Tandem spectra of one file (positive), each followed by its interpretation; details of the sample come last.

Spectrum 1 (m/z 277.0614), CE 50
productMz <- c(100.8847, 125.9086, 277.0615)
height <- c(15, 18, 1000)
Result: The ion is C8H18KN2O4S+. This ion alone may not settle the call. RT 579 s.

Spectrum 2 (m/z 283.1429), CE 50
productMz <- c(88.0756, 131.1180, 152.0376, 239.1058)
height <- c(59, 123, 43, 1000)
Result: Low-mass fragments fit 131.1180 C6H15N2O+, 88.0756 C4H10NO+. Tentative formulas, best first: C17H19N2O2+ (88% of fragment height); C9H23N4O4S+ (100% of fragment height). RT 579 s.

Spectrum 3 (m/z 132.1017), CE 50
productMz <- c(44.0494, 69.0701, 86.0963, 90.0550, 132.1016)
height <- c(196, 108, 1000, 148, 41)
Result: [M+H]+ of C6H13NO2; probably Leucine, CC(C)CC(N)C(=O)O or a near isomer. RT 579 s.
Peak assignments: 44.0494 = C2H6N+ loss of C4H8O2; 69.0701 = C5H9+ loss of CH5NO2; 86.0963 = C5H12N+ loss of CH2O2; 90.0550 = C3H8NO2+ loss of C3H6; 132.1016 = C6H14NO2+ (precursor)
Ranked candidates for C6H13NO2 [M+H]+: Leucine, CC(C)CC(N)C(=O)O 0.82; something else 0.18

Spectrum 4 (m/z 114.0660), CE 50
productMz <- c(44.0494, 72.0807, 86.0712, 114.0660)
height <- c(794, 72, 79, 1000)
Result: [M+H]+ of C4H7N3O, probably Creatinine, CN1CC(=O)NC1=N. Likely class: Carboxylic acids and derivatives. RT 580 s.
Peak assignments: 44.0494 = C2H6N+ loss of C2H2N2O; 86.0712 = C3H8N3+ loss of CO; 114.0660 = C4H8N3O+ (precursor)
Ranked candidates for C4H7N3O [M+H]+: Creatinine, CN1CC(=O)NC1=N 0.87; something else 0.13

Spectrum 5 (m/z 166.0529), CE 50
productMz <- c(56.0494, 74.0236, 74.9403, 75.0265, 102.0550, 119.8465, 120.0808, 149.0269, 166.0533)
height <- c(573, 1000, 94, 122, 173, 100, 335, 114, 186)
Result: [M+H]+ of C5H11NO3S, probably Methionine sulfoxide, C[S+]([O-])CCC(N)C(=O)O. Likely class: Carboxylic acids and derivatives. RT 580 s.
Peak assignments: 56.0494 = C3H6N+; 74.0236 = C2H4NO2+ loss of C3H8OS; 102.0550 = C4H8NO2+ loss of CH4OS; 149.0269 = C5H9O3S+ loss of NH3; 166.0533 = C5H12NO3S+ (precursor)
Ranked candidates for C5H11NO3S [M+H]+: Methionine sulfoxide, C[S+]([O-])CCC(N)C(=O)O 0.86; something else 0.14

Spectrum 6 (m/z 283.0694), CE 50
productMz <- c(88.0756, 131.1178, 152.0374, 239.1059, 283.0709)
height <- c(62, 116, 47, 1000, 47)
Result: Low-mass fragments fit 131.1178 C6H15N2O+, 88.0756 C4H10NO+. The spectrum may be mixed. RT 581 s.

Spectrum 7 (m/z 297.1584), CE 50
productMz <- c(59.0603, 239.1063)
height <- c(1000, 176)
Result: Tentative composition C18H21N2O2+. A better scan would help confirm this. RT 581 s.
Peak assignments: 59.0603 = C2H7N2+; 239.1063 = C16H15O2+ loss of C2H6N2

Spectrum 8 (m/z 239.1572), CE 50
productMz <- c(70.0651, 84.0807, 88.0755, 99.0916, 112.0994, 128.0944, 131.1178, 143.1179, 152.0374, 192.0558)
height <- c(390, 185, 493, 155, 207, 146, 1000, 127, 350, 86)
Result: Low-mass fragments fit 99.0916 C5H11N2+, 84.0807 C5H10N+, 70.0651 C4H8N+. The spectrum may be mixed. RT 581 s.

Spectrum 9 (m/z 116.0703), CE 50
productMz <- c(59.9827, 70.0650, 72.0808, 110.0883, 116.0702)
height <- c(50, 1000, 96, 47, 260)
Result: Likely formula C5H9NO2 ([M+H]+, ion C5H10NO2+). RT 581 s.
Peak assignments: 70.0650 = C4H8N+ loss of CH2O2; 72.0808 = C4H10N+ loss of CO2; 116.0702 = C5H10NO2+ (precursor)
Ranked candidates for C5H9NO2 [M+H]+: Proline, O=C(O)C1CCCN1 0.37; Allylglycine, C=CCC(N)C(=O)O 0.04; something else 0.59

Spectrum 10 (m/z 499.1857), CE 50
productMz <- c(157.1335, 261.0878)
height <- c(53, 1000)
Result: Tentative composition C16H36N4NaO8S2+. RT 582 s.
Peak assignments: 157.1335 = C8H17N2O+

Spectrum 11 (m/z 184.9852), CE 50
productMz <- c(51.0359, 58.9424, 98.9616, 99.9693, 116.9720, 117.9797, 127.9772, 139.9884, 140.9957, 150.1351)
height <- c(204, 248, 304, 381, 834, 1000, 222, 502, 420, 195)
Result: Likely inorganic or metal-containing ion. RT 582 s.

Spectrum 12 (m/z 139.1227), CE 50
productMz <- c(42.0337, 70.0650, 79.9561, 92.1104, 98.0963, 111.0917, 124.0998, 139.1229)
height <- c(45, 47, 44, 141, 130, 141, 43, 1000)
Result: The ion is C8H15N2+. RT 582 s.
Peak assignments: 42.0337 = C2H4N+ loss of C6H11N; 70.0650 = C4H8N+ loss of C4H7N; 98.0963 = C6H12N+ loss of C2H3N; 111.0917 = C6H11N2+ loss of C2H4; 139.1229 = C8H15N2+ (precursor)

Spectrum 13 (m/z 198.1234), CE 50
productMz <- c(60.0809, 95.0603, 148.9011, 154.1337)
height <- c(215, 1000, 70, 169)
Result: [M+H]+ of C9H15N3O2, probably Hercynine, C[N+](C)(C)C(Cc1cnc[nH]1)C(=O)[O-]. RT 582 s.
Peak assignments: 60.0809 = C3H10N+ protonated trimethylamine; 95.0603 = C5H7N2+; 154.1337 = C8H16N3+ loss of CO2
Ranked candidates for C9H15N3O2 [M+H]+: Hercynine, C[N+](C)(C)C(Cc1cnc[nH]1)C(=O)[O-] 0.71; something else 0.29

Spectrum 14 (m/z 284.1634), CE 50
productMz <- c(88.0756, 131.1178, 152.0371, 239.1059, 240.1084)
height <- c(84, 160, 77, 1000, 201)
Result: Neutral losses: C2H7N to 239.1059. Tentative formulas, best first: C10H26N3O4S+ (67% of fragment height); C18H22NO2+ (38% of fragment height). Top candidate: [M+H]+ of C10H25N3O4S. Assuming C10H26N3O4S+: fragments: 239.1059 C8H19N2O4S+, 152.0371 C4H10NO3S+, 131.1178 C6H15N2O+, 88.0756 C4H10NO+. RT 583 s.

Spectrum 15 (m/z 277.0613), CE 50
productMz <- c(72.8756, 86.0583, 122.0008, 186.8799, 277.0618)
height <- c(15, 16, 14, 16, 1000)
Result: The ion is C8H18KN2O4S+. This ion alone may not settle the call. RT 584 s.

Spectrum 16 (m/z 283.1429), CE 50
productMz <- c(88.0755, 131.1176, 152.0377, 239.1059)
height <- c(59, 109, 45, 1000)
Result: Low-mass fragments fit 131.1176 C6H15N2O+, 88.0755 C4H10NO+. Tentative formulas, best first: C17H19N2O2+ (84% of fragment height). RT 584 s.

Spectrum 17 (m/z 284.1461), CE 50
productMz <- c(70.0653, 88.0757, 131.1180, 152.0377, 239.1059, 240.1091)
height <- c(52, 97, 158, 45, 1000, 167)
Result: Low-mass fragments fit 88.0757 C4H10NO+, 70.0653 C4H8N+. The spectrum may be mixed. RT 584 s.

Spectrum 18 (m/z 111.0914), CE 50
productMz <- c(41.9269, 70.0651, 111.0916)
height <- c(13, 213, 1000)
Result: The ion is C6H11N2+. A better scan would help confirm this. RT 584 s.
Peak assignments: 70.0651 = C4H8N+ loss of C2H3N; 111.0916 = C6H11N2+ (precursor)

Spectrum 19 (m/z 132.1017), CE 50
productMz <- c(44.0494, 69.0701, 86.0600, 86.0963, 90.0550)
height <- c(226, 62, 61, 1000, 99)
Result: [M+H]+ of C6H13NO2; probably Leucine, CC(C)CC(N)C(=O)O or a near isomer. RT 584 s.
Peak assignments: 44.0494 = C2H6N+ loss of C4H8O2; 69.0701 = C5H9+ loss of CH5NO2; 86.0600 = C4H8NO+ loss of C2H6O; 86.0963 = C5H12N+ loss of CH2O2; 90.0550 = C3H8NO2+ loss of C3H6
Ranked candidates for C6H13NO2 [M+H]+: Leucine, CC(C)CC(N)C(=O)O 0.81; something else 0.19

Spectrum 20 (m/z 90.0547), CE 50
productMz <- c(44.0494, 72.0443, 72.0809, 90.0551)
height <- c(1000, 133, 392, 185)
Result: Likely formula C3H7NO2 ([M+H]+, ion C3H8NO2+). RT 584 s.
Peak assignments: 44.0494 = C2H6N+ loss of CH2O2; 72.0443 = C3H6NO+ loss of H2O; 90.0551 = C3H8NO2+ (precursor)
Ranked candidates for C3H7NO2 [M+H]+: beta-Alanine, NCCC(=O)O 0.34; something else 0.66

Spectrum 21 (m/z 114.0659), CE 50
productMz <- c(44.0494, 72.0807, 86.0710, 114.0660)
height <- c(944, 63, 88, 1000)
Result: [M+H]+ of C4H7N3O, probably Creatinine, CN1CC(=O)NC1=N. RT 585 s.
Peak assignments: 44.0494 = C2H6N+ loss of C2H2N2O; 86.0710 = C3H8N3+ loss of CO; 114.0660 = C4H8N3O+ (precursor)
Ranked candidates for C4H7N3O [M+H]+: Creatinine, CN1CC(=O)NC1=N 0.87; something else 0.13

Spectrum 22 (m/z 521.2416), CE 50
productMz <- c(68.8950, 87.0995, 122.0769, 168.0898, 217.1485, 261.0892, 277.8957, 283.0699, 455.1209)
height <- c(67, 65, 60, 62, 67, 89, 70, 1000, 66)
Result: No annotation. RT 585 s.

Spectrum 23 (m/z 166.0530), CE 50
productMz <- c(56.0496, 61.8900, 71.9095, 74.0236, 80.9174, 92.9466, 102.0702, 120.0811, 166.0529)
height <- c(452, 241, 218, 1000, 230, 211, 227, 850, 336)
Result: The ion is C5H12NO3S+. A better scan would help confirm this. RT 585 s.

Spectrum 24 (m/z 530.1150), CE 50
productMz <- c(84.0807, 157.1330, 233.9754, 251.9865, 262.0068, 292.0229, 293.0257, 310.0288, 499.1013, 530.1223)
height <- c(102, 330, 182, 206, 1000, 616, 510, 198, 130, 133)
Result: Low-mass fragments fit 157.1330 C8H17N2O+, 84.0807 C5H10N+. RT 586 s.

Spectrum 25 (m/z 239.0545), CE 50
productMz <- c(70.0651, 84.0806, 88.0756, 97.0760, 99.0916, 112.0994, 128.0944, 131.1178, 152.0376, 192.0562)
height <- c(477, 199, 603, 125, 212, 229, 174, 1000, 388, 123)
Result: Low-mass fragments fit 88.0756 C4H10NO+. The spectrum may be mixed. RT 586 s.

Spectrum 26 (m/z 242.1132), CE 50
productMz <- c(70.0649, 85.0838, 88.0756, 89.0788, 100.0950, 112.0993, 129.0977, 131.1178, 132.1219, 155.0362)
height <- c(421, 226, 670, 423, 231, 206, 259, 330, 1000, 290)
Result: Low-mass fragments fit 131.1178 C6H15N2O+, 88.0756 C4H10NO+, 70.0649 C4H8N+. The spectrum may be mixed. RT 586 s.

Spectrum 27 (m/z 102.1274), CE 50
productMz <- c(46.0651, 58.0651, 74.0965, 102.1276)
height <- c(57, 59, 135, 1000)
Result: [M+H]+ of C6H15N, probably Triethylamine, CCN(CC)CC. RT 586 s.
Peak assignments: 46.0651 = C2H8N+ loss of C4H8; 58.0651 = C3H8N+ loss of C3H8; 74.0965 = C4H12N+ loss of C2H4; 102.1276 = C6H16N+ (precursor)
Ranked candidates for C6H15N [M+H]+: Triethylamine, CCN(CC)CC 0.71; something else 0.29

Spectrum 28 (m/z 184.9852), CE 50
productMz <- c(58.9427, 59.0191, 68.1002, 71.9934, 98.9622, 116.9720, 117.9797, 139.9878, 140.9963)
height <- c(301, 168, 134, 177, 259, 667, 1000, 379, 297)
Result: Likely inorganic or metal-containing ion. RT 587 s.

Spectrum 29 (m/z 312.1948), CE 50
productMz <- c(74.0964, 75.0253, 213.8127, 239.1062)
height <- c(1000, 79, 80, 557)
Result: Likely formula C20H25NO2 ([M+H]+, ion C20H26NO2+). A better scan would help confirm this. RT 587 s.
Peak assignments: 74.0964 = C4H12N+; 239.1062 = C16H15O2+ loss of C4H11N
Ranked candidates for C20H25NO2 [M+H]+: Adiphenine, CCN(CC)CCOC(=O)C(c1ccccc1)c1ccccc1 0.39; something else 0.61

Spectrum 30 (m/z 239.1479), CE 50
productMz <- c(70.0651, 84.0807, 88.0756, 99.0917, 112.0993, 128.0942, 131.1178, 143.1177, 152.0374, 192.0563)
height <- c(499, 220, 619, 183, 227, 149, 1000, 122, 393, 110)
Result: Low-mass fragments fit 143.1177 C7H15N2O+, 131.1178 C6H15N2O+, 99.0917 C5H11N2+, 88.0756 C4H10NO+, 84.0807 C5H10N+, 70.0651 C4H8N+. The spectrum may be mixed. RT 587 s.

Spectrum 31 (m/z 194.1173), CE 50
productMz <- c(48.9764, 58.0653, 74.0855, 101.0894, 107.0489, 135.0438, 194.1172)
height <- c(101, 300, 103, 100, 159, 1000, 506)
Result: Neutral losses: C3H9N to 135.0438. Low-mass fragments fit 107.0489 C7H7O+, 58.0653 C3H8N+. RT 587 s.

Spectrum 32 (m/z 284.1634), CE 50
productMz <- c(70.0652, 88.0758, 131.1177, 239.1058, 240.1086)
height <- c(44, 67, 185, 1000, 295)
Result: Neutral losses: C2H7N to 239.1058. Tentative formulas, best first: C10H26N3O4S+ (65% of fragment height). Top candidate: [M+H]+ of C10H25N3O4S. Assuming C10H26N3O4S+: main product ions: 239.1058 C8H19N2O4S+, 131.1177 C6H15N2O+, 88.0758 C4H10NO+, 70.0652 C4H8N+. RT 587 s.

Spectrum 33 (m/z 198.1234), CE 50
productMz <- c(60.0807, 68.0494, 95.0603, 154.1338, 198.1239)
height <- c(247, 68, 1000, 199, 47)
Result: [M+H]+ of C9H15N3O2, probably Hercynine, C[N+](C)(C)C(Cc1cnc[nH]1)C(=O)[O-]. Likely class: Carboxylic acids and derivatives. RT 587 s.
Peak assignments: 60.0807 = C3H10N+ protonated trimethylamine; 68.0494 = C4H6N+; 95.0603 = C5H7N2+; 154.1338 = C8H16N3+ loss of CO2; 198.1239 = C9H16N3O2+ (precursor)
Ranked candidates for C9H15N3O2 [M+H]+: Hercynine, C[N+](C)(C)C(Cc1cnc[nH]1)C(=O)[O-] 0.71; something else 0.29

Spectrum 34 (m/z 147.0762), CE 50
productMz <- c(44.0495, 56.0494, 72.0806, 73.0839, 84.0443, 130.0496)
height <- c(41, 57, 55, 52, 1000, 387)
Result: [M+H]+ of C5H10N2O3; best candidate, uncertain: Glutamine, NC(=O)CCC(N)C(=O)O. RT 588 s.
Peak assignments: 44.0495 = C2H6N+; 56.0494 = C3H6N+ loss of C2H5NO3; 72.0806 = C4H10N+ loss of CHNO3; 84.0443 = C4H6NO+ loss of CH5NO2; 130.0496 = C5H8NO3+ loss of NH3
Ranked candidates for C5H10N2O3 [M+H]+: Glutamine, NC(=O)CCC(N)C(=O)O 0.58; something else 0.42

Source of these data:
Organism or sample type: Homo sapiens (uninfected)
MS platform: Thermo Orbitrap Exploris 240
Sample metadata: dose: 41 µM; health: uninfected; time: 12 h; material: red blood cells; chromatography: HILIC; Atlantis Premier BEH Z-HILIC (100 x 2.1mm, 1.7um)
Project: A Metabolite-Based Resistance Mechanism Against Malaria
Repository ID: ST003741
